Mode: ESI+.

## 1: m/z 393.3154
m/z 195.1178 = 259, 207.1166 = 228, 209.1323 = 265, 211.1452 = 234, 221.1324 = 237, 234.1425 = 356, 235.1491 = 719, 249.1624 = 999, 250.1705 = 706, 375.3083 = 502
Tentative composition C28H41O+. A better scan would help confirm this. Observed at 8.7 min.

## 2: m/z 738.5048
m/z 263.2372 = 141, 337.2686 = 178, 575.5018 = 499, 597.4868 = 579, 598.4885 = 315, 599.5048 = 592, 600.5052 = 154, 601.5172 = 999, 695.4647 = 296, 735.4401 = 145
Ion C41H73NO8P+, likely [M+H]+ of C41H72NO8P; structure open. Class: Glycerophospholipids. Observed at 8.8 min.
Annotated peaks: m/z 695.4647 C39H68O8P+ (C2H5N lost) | m/z 601.5172 C39H69O4+ | m/z 599.5048 C39H67O4+ | m/z 597.4868 C39H65O4+ | m/z 575.5018 C37H67O4+ | m/z 263.2372 C18H31O+

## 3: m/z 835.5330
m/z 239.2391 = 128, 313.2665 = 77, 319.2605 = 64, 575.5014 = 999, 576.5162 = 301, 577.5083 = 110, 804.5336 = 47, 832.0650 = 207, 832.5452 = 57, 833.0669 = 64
Ion C43H80O13P+, likely [M+H]+ of C43H79O13P; structure open. Class: Glycerophospholipids. Observed at 8.8 min.
Annotated peaks: m/z 575.5014 C37H67O4+

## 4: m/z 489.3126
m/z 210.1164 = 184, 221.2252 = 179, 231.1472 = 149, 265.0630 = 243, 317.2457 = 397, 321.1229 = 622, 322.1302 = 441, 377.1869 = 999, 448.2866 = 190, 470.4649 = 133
Tentative composition C29H46O4P+. Observed at 8.8 min.

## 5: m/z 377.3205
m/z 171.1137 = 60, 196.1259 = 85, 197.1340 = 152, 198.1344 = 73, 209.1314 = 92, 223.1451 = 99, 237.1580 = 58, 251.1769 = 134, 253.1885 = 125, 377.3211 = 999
Tentative composition C28H41+. A better scan would help confirm this. Observed at 8.8 min.

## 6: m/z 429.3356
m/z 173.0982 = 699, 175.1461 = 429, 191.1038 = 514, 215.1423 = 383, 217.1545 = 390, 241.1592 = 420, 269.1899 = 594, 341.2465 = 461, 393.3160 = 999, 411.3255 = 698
Composition C28H45O3+; not identified further. Much of the strong signal is not assigned to this ion. Observed at 8.9 min.

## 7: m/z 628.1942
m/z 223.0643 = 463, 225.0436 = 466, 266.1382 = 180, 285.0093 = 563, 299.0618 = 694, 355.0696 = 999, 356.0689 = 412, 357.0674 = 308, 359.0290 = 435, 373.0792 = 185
Reads as siloxane background ion. Observed at 9.1 min.

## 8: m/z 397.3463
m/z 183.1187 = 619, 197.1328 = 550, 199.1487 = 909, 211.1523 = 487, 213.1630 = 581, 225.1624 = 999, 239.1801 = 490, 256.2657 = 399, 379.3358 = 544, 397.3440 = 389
Composition C28H45O+; not identified further. Observed at 9.1 min.

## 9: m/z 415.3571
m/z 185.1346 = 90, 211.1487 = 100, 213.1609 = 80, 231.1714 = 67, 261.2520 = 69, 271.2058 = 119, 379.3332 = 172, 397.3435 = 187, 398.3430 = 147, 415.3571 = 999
Tentative composition C28H47O2+. Observed at 9.2 min.

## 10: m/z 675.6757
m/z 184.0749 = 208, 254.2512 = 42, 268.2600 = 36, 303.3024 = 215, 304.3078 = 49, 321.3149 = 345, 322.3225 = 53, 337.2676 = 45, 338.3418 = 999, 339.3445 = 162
Tentative composition C44H87N2O2+. Observed at 9.3 min.
Annotated peaks: m/z 338.3418 C22H44NO+ | m/z 321.3149 C22H41O+

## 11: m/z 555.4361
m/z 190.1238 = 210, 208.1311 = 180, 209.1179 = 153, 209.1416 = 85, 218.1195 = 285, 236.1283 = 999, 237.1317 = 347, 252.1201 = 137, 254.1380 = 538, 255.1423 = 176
Ion C31H59N2O6+, likely [M+NH4]+ of C31H55NO6; structure open. This ion alone may not settle the call. Observed at 9.3 min.
Annotated peaks: m/z 254.1380 C13H20NO4+ | m/z 236.1283 C13H18NO3+ | m/z 209.1179 C12H17O3+

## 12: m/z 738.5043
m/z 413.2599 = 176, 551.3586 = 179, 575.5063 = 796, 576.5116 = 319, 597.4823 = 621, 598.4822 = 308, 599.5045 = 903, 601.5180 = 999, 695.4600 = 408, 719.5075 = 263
Tentative composition C39H74NNaO8P+. Class: Glycerophospholipids. Observed at 9.4 min.
Annotated peaks: m/z 695.4600 C37H69NaO8P+ (C2H5N lost) | m/z 601.5180 C37H70NaO4+ | m/z 597.4823 C37H66NaO4+

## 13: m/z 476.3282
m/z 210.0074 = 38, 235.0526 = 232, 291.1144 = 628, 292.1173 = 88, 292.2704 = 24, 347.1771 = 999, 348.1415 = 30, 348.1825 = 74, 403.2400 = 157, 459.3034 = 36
[M+NH4]+ of C28H43O3P; best candidate, uncertain: bis(2,4-ditert-butylphenyl) hydrogen phosphite, CC(C)(C)c1ccc(OP(O)Oc2ccc(C(C)(C)C)cc2C(C)(C)C)c(C(C)(C)C)c1. Class: Benzene and substituted derivatives. Observed at 9.4 min.
Possible structures for C28H43O3P [M+NH4]+ (probability): bis(2,4-ditert-butylphenyl) hydrogen phosphite, CC(C)(C)c1ccc(OP(O)Oc2ccc(C(C)(C)C)cc2C(C)(C)C)c(C(C)(C)C)c1, p=0.57 | other, p=0.43
Annotated peaks: m/z 403.2400 C24H36O3P+ (C4H11N lost) | m/z 347.1771 C20H28O3P+ | m/z 291.1144 C16H20O3P+ | m/z 235.0526 C12H12O3P+

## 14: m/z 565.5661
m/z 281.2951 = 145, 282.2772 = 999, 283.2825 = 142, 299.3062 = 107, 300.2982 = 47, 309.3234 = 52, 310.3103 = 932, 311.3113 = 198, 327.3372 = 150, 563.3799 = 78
Composition C36H73N2O2+; not identified further. A better scan would help confirm this. Observed at 9.5 min.

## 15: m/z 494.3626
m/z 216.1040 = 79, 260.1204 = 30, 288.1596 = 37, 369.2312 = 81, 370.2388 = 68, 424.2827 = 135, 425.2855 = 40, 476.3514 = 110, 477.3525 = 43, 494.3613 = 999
Tentative composition C32H48NO3+. Observed at 9.5 min.

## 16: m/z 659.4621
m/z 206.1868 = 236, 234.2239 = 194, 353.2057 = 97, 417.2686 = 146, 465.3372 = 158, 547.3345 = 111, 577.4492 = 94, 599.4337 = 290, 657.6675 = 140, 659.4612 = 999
Tentative composition C36H64N2NaO7+. A better scan would help confirm this. Observed at 9.5 min.

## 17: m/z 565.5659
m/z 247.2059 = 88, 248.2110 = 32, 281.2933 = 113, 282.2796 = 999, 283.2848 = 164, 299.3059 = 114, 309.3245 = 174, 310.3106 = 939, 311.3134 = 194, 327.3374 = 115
Likely N-[2-(hexadecanoylamino)ethyl]octadecanamide, CCCCCCCCCCCCCCCCCC(=O)NCCNC(=O)CCCCCCCCCCCCCCC or a close isomer (C36H72N2O2, [M+H]+). Class: Fatty Acyls. A better scan would help confirm this. Observed at 9.6 min.
Possible structures for C36H72N2O2 [M+H]+ (probability): N-[2-(hexadecanoylamino)ethyl]octadecanamide, CCCCCCCCCCCCCCCCCC(=O)NCCNC(=O)CCCCCCCCCCCCCCC, p=0.74 | other, p=0.26
Annotated peaks: m/z 327.3374 C20H43N2O+ | m/z 310.3106 C20H40NO+ | m/z 299.3059 C18H39N2O+ | m/z 282.2796 C18H36NO+ | m/z 247.2059 C17H27O+

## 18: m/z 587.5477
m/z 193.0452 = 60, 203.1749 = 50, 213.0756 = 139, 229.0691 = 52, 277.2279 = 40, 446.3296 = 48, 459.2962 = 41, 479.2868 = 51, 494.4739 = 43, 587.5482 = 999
Composition C36H72N2NaO2+; not identified further. This ion alone may not settle the call. Observed at 9.6 min.

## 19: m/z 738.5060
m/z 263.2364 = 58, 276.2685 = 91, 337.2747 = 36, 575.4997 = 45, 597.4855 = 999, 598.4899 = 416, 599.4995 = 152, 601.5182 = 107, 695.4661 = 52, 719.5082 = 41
Composition C41H73NO8P+; not identified further. Observed at 9.6 min.

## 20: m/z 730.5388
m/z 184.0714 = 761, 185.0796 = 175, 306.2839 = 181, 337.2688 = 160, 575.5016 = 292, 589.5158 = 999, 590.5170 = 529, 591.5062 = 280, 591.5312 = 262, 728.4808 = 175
Composition C40H77NO8P+; not identified further. Observed at 9.6 min.

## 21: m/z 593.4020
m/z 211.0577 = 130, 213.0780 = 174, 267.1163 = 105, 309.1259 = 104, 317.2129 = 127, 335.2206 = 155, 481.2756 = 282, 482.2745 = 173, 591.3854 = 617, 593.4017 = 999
Tentative composition C32H58NaO8+. A better scan would help confirm this. Observed at 9.6 min.

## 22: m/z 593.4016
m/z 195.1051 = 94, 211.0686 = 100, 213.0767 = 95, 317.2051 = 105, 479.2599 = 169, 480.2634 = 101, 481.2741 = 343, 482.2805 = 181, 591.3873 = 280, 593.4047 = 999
Tentative composition C32H58NaO8+. A better scan would help confirm this. Observed at 9.6 min.

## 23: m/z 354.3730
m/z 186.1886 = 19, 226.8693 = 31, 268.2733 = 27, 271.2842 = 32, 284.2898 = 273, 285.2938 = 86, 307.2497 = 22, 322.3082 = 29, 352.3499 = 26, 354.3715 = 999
Composition C23H48NO+; not identified further. Observed at 9.6 min.

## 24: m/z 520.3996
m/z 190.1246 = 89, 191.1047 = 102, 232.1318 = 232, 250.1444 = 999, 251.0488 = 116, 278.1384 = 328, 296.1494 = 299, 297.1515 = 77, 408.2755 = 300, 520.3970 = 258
Tentative composition C31H54NO5+. A better scan would help confirm this. Observed at 9.6 min.
Annotated peaks: m/z 520.3970 precursor | m/z 408.2755 C23H38NO5+ | m/z 296.1494 C15H22NO5+ | m/z 278.1384 C15H20NO4+ | m/z 250.1444 C14H20NO3+

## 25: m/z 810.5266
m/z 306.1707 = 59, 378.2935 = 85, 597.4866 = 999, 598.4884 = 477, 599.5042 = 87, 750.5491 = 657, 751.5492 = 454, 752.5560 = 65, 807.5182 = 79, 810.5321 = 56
Tentative composition C44H77NO10P+. Observed at 9.7 min.
Annotated peaks: m/z 810.5321 precursor | m/z 599.5042 C39H67O4+ | m/z 306.1707 C17H24NO4+

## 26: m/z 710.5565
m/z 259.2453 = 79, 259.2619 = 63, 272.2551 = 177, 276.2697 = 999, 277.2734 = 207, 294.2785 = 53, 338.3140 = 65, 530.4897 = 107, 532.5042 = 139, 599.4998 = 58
Composition C41H76NO8+; not identified further. Observed at 9.7 min.

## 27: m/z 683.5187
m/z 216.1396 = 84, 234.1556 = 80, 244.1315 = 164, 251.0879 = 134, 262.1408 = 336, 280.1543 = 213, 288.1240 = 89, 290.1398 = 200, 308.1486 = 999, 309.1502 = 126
Tentative composition C38H71N2O8+. This ion alone may not settle the call. Observed at 9.7 min.
Annotated peaks: m/z 308.1486 C16H22NO5+ | m/z 290.1398 C16H20NO4+ | m/z 288.1240 C16H18NO4+ | m/z 280.1543 C15H22NO4+ | m/z 251.0879 C8H15N2O7+

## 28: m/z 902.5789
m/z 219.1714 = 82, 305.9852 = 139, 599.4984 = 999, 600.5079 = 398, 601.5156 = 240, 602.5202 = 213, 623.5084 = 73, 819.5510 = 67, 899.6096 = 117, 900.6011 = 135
Composition C47H85NO13P+; not identified further. A better scan would help confirm this. Observed at 9.8 min.

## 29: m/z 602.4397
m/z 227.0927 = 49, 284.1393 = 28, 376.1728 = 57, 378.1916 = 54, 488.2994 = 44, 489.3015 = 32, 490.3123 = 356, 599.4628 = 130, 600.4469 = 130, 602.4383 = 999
Tentative composition C34H61NNaO6+. A better scan would help confirm this. Observed at 9.8 min.
Annotated peaks: m/z 602.4383 precursor | m/z 490.3123 C26H45NNaO6+ | m/z 488.2994 C26H43NNaO6+ | m/z 376.1728 C18H27NNaO6+

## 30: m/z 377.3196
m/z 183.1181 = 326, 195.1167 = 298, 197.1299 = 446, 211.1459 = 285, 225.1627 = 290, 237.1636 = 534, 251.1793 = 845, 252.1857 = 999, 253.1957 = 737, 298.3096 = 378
Tentative composition C28H41+. A better scan would help confirm this. Observed at 9.8 min.

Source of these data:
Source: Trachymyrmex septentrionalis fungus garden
Acquired on: maXis
Extract: dichloromethane/methanol
Material: fungus garden
Method: C18 reversed phase, ESI, maXis Q-TOF
Project: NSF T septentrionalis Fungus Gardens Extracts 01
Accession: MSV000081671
